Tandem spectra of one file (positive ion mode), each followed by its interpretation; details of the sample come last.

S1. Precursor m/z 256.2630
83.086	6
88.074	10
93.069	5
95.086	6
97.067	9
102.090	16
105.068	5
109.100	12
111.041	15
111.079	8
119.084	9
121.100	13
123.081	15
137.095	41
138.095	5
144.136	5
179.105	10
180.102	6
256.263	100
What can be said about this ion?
The ion is C16H34NO+. A better scan would help confirm this. Eluted at 8.2 min.

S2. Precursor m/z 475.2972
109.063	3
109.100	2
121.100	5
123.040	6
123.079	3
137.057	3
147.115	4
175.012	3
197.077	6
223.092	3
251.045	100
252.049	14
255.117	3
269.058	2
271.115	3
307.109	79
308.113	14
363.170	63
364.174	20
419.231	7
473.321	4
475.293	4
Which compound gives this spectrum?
Ion C28H44O4P+, likely [M+H]+ of C28H43O4P; structure open. Estimated probability 0.88. Eluted at 8.3 min.
Structure candidates for C28H43O4P [M+H]+, most likely first: bis(2,4-ditert-butylphenyl) hydrogen phosphate, CC(C)(C)c1ccc(OP(=O)(O)Oc2ccc(C(C)(C)C)cc2C(C)(C)C)c(C(C)(C)C)c1, p=0.30 | bis(2,6-ditert-butylphenyl) hydrogen phosphate, CC(C)(C)c1cccc(C(C)(C)C)c1OP(=O)(O)Oc1c(C(C)(C)C)cccc1C(C)(C)C, p=0.07 | CC(C)(C)CC(C)(C)c1ccc(OP(=O)(O)Oc2ccc(C(C)(C)CC(C)(C)C)cc2)cc1, p=0.04 | bis(3,5-ditert-butylphenyl) hydrogen phosphate, CC(C)(C)c1cc(OP(=O)(O)Oc2cc(C(C)(C)C)cc(C(C)(C)C)c2)cc(C(C)(C)C)c1, p=0.03 | not listed, p=0.56

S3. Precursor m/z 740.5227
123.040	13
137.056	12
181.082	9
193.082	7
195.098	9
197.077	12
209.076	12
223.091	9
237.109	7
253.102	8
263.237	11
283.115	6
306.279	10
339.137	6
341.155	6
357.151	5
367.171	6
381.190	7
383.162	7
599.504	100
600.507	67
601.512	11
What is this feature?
The ion is C41H75NO8P+. Eluted at 8.7 min.

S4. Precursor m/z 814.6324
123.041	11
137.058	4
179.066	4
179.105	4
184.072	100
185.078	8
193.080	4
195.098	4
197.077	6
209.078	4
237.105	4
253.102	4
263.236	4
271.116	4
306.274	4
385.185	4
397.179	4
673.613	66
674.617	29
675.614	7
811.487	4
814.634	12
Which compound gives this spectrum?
Best ion formula, uncertain: C46H89NO8P+. Estimated probability 0.89. Eluted at 9.2 min.

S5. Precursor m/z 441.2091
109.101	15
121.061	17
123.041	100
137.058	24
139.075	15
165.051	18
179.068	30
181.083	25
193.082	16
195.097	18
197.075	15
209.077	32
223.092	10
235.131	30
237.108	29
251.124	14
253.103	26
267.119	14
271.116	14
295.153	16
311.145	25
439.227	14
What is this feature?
Candidate ion formulas, none certain: C20H34NaO9+ 0.23. Fragments with one fitting formula: 109.101 C8H13+. Eluted at 9.3 min.

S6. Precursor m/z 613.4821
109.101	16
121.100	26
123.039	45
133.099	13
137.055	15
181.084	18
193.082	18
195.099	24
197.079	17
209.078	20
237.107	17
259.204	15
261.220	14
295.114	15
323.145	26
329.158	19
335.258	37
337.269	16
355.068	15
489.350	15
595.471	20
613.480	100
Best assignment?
Fragments: 489.350 C30H49O5+, 337.269 C21H37O3+, 261.220 C18H29O+, 259.204 C18H27O+, 121.100 C9H13+, 109.101 C8H13+. Best ion formula, uncertain: C39H65O5+. Estimated probability 0.72. Eluted at 9.5 min.

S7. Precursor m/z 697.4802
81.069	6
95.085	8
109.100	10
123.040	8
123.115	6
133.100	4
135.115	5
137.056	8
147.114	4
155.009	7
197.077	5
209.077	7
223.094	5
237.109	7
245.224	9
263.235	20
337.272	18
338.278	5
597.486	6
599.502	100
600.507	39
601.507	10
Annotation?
The ion is C39H70O8P+. Eluted at 9.7 min.

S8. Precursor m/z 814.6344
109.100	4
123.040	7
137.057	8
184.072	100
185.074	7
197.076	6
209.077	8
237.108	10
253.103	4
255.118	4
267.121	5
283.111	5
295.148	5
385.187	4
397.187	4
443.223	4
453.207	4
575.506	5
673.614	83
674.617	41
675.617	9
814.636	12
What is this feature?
Best ion formula, uncertain: C46H89NO8P+. Estimated probability 0.89. Eluted at 9.7 min.

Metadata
Source given for the study: food metagenome
MS platform: maXis
Study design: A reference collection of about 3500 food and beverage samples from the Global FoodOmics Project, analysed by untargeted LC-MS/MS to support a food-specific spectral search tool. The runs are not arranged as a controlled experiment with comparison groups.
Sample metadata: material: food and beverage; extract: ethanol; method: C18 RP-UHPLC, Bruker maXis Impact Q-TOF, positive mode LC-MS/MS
Title: Global Foodomics dataset 3500
Repository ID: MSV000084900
